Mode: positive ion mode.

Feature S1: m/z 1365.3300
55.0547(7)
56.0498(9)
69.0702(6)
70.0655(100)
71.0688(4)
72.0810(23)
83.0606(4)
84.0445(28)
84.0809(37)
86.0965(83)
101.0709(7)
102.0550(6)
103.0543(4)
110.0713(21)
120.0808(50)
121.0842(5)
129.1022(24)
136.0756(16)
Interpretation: Low-mass fragments fit 136.0756 C8H10NO+, 129.1022 C6H13N2O+, 120.0808 C8H10N+, 110.0713 C5H8N3+, 102.0550 C4H8NO2+, 101.0709 C4H9N2O+, 86.0965 C5H12N+, 84.0809 C5H10N+, 84.0445 C4H6NO+, 72.0810 C4H10N+, 70.0655 C4H8N+, 69.0702 C5H9+, 56.0498 C3H6N+, 55.0547 C4H7+. Formula: undetermined. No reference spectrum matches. tR 275 s.

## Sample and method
Organism or sample type: Mus musculus
Instrument: Q Exactive
Preparation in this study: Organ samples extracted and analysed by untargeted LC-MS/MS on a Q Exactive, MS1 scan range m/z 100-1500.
Run details: sex: female; material: lung
Study: ABX 3D Mouse Plates 22-28
MassIVE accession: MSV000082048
